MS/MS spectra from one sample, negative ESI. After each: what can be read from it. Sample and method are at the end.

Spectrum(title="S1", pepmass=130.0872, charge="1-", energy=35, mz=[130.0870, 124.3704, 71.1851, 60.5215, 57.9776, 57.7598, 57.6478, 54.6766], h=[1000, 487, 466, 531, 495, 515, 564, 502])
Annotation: Ion formula probably C6H12NO2-. This scan alone may not settle the call. Some main peaks are unassigned, so the spectrum may be mixed. RT = 8.4 min

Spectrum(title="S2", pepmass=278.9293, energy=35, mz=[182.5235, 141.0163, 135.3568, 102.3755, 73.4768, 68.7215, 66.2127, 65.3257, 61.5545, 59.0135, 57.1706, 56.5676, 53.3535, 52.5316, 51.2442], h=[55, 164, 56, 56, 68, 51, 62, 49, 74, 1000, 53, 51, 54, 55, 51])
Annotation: Likely salt cluster ion: C4H6O8ClNaK-. RT = 8.4 min

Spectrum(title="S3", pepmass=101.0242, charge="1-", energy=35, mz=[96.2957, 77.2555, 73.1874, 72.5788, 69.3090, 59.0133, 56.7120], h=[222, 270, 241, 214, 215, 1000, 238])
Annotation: The ion is C4H5O3-. This scan alone may not settle the call. Some main peaks are unassigned, so the spectrum may be mixed. RT = 8.4 min

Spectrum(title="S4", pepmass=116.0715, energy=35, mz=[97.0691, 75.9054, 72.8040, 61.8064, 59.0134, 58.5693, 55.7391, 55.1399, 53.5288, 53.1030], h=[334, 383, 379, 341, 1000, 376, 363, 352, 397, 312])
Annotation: Likely formula C5H11NO2 ([M-H]-, ion C5H10NO2-). Some main peaks are unassigned, so the spectrum may be mixed. RT = 8.4 min

Spectrum(title="S5", pepmass=127.0011, energy=35, mz=[96.7995, 83.5460, 77.4018, 74.5795, 64.9234, 62.7790, 59.1463, 59.0135, 57.8455, 56.7891, 55.1231, 51.2641], h=[46, 43, 49, 42, 46, 42, 43, 1000, 47, 43, 41, 44], ann=["", "", "", "", "", "", "", "C2H3O2- (CHNaO2 lost)", "", "", "", ""])
Annotation: Ion formula probably C3H4NaO4-. This ion alone may not settle the call. RT = 8.4 min

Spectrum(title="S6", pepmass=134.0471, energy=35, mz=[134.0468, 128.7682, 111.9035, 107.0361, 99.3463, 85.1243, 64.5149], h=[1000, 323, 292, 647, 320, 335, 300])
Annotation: The ion is C5H4N5-. This scan alone may not settle the call. RT = 8.4 min

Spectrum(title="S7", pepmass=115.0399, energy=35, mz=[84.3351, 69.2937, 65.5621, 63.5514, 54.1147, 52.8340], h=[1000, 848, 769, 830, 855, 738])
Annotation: Ion formula probably C5H7O3-. This scan alone may not settle the call. Some main peaks are unassigned, so the spectrum may be mixed. The spectrum may be mixed. RT = 8.4 min

Spectrum(title="S8", pepmass=389.2911, charge="1-", energy=35, mz=[343.6772, 211.2959, 172.7371, 119.2264, 91.6417, 89.8498, 83.3582, 60.2041, 59.0135, 55.1266], h=[79, 74, 75, 74, 75, 72, 76, 78, 1000, 72], ann=["", "", "", "", "", "", "", "", "C2H3O2-", ""])
Annotation: The ion is C21H41O6-. This scan alone may not settle the call. RT = 8.4 min

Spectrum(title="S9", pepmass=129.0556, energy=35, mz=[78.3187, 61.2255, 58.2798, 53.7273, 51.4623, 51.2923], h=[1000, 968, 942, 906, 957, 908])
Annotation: Ion formula probably C6H9O3-. This scan alone may not settle the call. Some main peaks are unassigned, so the spectrum may be mixed. RT = 8.4 min

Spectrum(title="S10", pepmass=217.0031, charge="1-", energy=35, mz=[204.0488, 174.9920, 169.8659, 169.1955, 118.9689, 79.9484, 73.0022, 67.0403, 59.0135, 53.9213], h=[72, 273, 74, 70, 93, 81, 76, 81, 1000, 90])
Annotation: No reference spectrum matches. Tentative formulas, best first: C4H11O6P2-, score 0.10. Precursor loses C2H2O to 174.9920. RT = 8.4 min

Spectrum(title="S11", pepmass=101.0242, charge="1-", energy=35, mz=[69.2650, 60.4721, 59.0135, 54.8232], h=[199, 205, 1000, 189], ann=["", "", "C2H3O2- (C2H2O lost)", ""])
Annotation: Likely formula C4H6O3 ([M-H]-, ion C4H5O3-). This scan alone may not settle the call. RT = 8.5 min.
Ranked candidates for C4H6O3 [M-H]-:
Acetic anhydride, CC(=O)OC(C)=O: 0.18
3,4-dihydroxybut-3-en-2-one, CC(=O)C(O)=CO: 0.15
Methyl pyruvate, COC(=O)C(C)=O: 0.03
none of these: 0.64

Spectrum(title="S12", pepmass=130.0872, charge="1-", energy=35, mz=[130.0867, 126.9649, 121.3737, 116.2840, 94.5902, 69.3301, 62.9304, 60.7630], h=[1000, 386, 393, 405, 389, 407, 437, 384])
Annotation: Ion formula probably C6H12NO2-. This scan alone may not settle the call. Some main peaks are unassigned, so the spectrum may be mixed. RT = 8.5 min

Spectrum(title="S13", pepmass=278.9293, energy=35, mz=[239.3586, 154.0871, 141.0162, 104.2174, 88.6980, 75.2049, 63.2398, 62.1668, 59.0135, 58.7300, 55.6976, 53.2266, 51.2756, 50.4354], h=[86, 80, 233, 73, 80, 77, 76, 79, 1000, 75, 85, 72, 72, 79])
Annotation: Likely salt cluster ion: C4H6O8ClNaK-. This scan alone may not settle the call. RT = 8.5 min

Spectrum(title="S14", pepmass=96.9696, energy=35, mz=[78.9587, 60.9928], h=[1000, 345], ann=["CClO2- (H2O lost)", "CHO3- (HCl lost)"])
Annotation: Likely formula CH3ClO3 ([M-H]-, ion CH2ClO3-). This scan alone may not settle the call. RT = 8.5 min.
Ranked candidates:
chloromethanetriol, OC(O)(O)Cl as [M-H]-: 0.32
Carbonic acid, O=C(O)O as [M+Cl]-: 0.06
none of these: 0.62

Spectrum(title="S15", pepmass=127.0011, energy=35, mz=[112.6036, 85.8796, 60.3426, 59.5845, 59.0135, 51.1509], h=[52, 60, 69, 47, 1000, 57], ann=["", "", "", "", "C2H3O2- (CHNaO2 lost)", ""])
Annotation: Ion formula probably C3H4NaO4-. This ion alone may not settle the call. RT = 8.5 min

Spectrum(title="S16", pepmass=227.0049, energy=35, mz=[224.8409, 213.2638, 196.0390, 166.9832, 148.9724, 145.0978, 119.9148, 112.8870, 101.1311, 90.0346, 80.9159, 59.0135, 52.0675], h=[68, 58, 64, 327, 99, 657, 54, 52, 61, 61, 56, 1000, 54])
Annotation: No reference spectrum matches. No confident formula. Precursor loses C2H4O2 to 166.9832. The spectrum may be mixed. RT = 8.5 min

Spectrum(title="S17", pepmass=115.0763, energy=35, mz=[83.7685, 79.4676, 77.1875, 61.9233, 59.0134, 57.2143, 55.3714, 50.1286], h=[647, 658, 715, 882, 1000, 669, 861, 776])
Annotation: The ion is C6H11O2-. This scan alone may not settle the call. Some main peaks are unassigned, so the spectrum may be mixed. The spectrum may be mixed. RT = 8.5 min

Spectrum(title="S18", pepmass=293.1760, charge="1-", energy=35, mz=[236.1049, 221.1542, 220.1462, 173.9049, 161.0386, 141.1538, 96.9691, 83.9077, 68.9391, 62.9836, 61.8909, 58.9196], h=[683, 1000, 412, 146, 148, 157, 380, 145, 170, 136, 132, 136], ann=["C13H16O4-•", "C14H21O2- (C3H4O2 lost)", "C14H20O2-•", "", "", "", "", "", "", "", "", ""])
Annotation: The ion is C17H25O4-. This scan alone may not settle the call. RT = 8.5 min

Spectrum(title="S19", pepmass=101.0242, charge="1-", energy=35, mz=[101.0238, 63.8898, 59.0134, 58.0524, 56.0664], h=[254, 226, 1000, 203, 208], ann=["C4H5O3- (precursor)", "", "C2H3O2- (C2H2O lost)", "", ""])
Annotation: Likely formula C4H6O3 ([M-H]-, ion C4H5O3-). This scan alone may not settle the call. RT = 8.5 min.
Ranked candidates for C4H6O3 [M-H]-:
Acetic anhydride, CC(=O)OC(C)=O: 0.22
none of these: 0.78

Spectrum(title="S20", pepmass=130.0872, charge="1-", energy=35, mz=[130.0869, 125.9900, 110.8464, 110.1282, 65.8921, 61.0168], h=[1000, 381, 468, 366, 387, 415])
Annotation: Ion formula probably C6H12NO2-. Some main peaks are unassigned, so the spectrum may be mixed. RT = 8.5 min

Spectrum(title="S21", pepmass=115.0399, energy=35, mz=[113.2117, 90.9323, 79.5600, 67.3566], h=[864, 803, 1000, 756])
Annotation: Ion formula probably C5H7O3-. This scan alone may not settle the call. Some main peaks are unassigned, so the spectrum may be mixed. The spectrum may be mixed. RT = 8.5 min

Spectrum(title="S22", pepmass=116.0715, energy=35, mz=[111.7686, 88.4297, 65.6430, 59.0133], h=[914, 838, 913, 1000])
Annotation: The ion is C5H10NO2-. This scan alone may not settle the call. Some main peaks are unassigned, so the spectrum may be mixed. RT = 8.6 min

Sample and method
Species: Vibrio cholerae
Mass spectrometer: Thermo Fusion Orbitrap
Strain: N16961 background
Material: bacterial cells
Method: hilic neg
This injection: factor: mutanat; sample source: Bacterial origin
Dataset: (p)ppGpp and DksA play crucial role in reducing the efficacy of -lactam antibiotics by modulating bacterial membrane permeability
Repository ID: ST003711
